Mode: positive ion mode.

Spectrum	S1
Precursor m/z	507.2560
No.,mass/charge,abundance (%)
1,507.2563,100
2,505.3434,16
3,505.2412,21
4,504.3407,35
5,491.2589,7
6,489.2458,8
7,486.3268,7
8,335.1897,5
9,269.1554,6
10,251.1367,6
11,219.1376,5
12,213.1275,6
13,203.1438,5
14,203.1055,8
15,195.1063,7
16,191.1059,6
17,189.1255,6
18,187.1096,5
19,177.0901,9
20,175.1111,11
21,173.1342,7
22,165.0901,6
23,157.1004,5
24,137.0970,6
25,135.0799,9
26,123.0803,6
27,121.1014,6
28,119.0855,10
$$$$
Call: Ion formula probably C25H40NaO9+. A better scan would help confirm this. tR 227 s.
Fragment ions: m/z 507.2563 C25H40NaO9+ (precursor); m/z 489.2458 C25H38NaO8+ loss of H2O; m/z 219.1376 C14H19O2+; m/z 213.1275 C15H17O+; m/z 203.1438 C14H19O+; m/z 203.1055 C13H15O2+; m/z 191.1059 C12H15O2+; m/z 189.1255 C11H18NaO+; m/z 187.1096 C11H16NaO+; m/z 177.0901 C11H13O2+; m/z 175.1111 C12H15O+; m/z 165.0901 C10H13O2+; m/z 157.1004 C12H13+; m/z 135.0799 C9H11O+; m/z 123.0803 C8H11O+; m/z 119.0855 C9H11+

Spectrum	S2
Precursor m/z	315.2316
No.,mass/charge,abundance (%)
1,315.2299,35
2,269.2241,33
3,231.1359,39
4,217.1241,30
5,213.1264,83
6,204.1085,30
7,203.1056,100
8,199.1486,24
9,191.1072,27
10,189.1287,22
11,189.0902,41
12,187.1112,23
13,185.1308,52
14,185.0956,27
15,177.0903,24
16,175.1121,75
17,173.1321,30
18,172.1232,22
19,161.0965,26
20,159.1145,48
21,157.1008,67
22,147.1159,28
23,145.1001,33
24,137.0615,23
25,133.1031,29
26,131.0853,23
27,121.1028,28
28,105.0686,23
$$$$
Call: The ion is C21H31O2+. A better scan would help confirm this. tR 226 s.
Fragment ions: m/z 315.2299 C21H31O2+ (precursor); m/z 213.1264 C15H17O+ loss of C6H14O; m/z 203.1056 C13H15O2+ loss of C8H16; m/z 199.1486 C15H19+ loss of C6H12O2; m/z 191.1072 C12H15O2+ loss of C9H16; m/z 189.0902 C12H13O2+ loss of C9H18; m/z 187.1112 C13H15O+ loss of C8H16O; m/z 185.0956 C13H13O+ loss of C8H18O; m/z 177.0903 C11H13O2+ loss of C10H18; m/z 175.1121 C12H15O+ loss of C9H16O; m/z 173.1321 C13H17+ loss of C8H14O2; m/z 161.0965 C11H13O+ loss of C10H18O; m/z 157.1008 C12H13+ loss of C9H18O2; m/z 131.0853 C10H11+ loss of C11H20O2
Structure candidates for C21H30O2 [M+H]+, most likely first: 16-Dehydropregnenolone, CC(=O)C1=CCC2C3CC=C4CC(O)CCC4(C)C3CCC12C, p=22%; not listed, p=78%

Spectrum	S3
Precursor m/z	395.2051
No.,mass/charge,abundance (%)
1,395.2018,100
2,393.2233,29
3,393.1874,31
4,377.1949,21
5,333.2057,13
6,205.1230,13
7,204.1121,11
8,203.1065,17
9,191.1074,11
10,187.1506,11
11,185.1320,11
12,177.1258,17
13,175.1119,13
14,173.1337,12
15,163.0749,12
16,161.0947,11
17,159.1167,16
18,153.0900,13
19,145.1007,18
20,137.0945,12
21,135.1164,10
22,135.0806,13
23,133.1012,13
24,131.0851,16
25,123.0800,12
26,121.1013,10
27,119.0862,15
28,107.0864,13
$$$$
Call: Precursor loses H2O to 377.1949. Low-mass fragments fit 159.1167 C12H15+, 135.0806 C9H11O+, 131.0851 C10H11+, 119.0862 C9H11+. tR 225 s.

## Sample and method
Organism: Atta texana
Mass spectrometer: maXis
Sample metadata: method: C18 reversed phase LC, maXis Q-TOF, ESI positive; material: fungus garden; extract: dichloromethane-methanol (2:1); setting: fungus garden layer D
Project: 3D Atta texana fungus garden deconstruction - raw data
